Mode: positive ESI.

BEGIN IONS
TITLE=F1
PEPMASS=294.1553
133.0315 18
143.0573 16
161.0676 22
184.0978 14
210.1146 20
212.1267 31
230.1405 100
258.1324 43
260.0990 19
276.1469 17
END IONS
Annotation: Ion C12H24NO7+, likely [M+H]+ of C12H23NO7; structure open. Estimated probability 0.82. tR 0.4 min.
Fragment ions: 184.0978: C9H14NO3+; 210.1146: C11H16NO3+ loss of CH8O4; 212.1267: C11H18NO3+ loss of CH6O4; 230.1405: C11H20NO4+ loss of CH2O2 + H2O; 258.1324: C12H20NO5+ loss of 2 H2O; 276.1469: C12H22NO6+ loss of H2O

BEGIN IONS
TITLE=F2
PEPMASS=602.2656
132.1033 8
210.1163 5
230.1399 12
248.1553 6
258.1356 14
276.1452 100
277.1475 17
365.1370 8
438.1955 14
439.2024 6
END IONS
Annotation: Ion C24H44NO16+, likely [M+H]+ of C24H43NO16; structure open. Estimated probability 0.77. tR 0.8 min.
Fragment ions: 132.1033: C6H14NO2+; 230.1399: C11H20NO4+; 258.1356: C12H20NO5+; 276.1452: C12H22NO6+; 438.1955: C18H32NO11+; 439.2024: C22H31O9+

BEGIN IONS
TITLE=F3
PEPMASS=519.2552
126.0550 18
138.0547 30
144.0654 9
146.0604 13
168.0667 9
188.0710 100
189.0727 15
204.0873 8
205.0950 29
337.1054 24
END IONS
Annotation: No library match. Formula: undetermined. tR 1.0 min.

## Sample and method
Source: Homo sapiens
Acquired on: maXis
Study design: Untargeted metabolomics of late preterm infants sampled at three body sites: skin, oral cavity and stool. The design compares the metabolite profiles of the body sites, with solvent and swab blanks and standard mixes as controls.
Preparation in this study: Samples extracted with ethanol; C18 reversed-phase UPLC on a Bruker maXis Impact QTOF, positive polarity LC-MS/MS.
Method: C18 RP-UPLC maXis Impact positive mode
Material: feces
Clinical group: healthy late preterm infant
MassIVE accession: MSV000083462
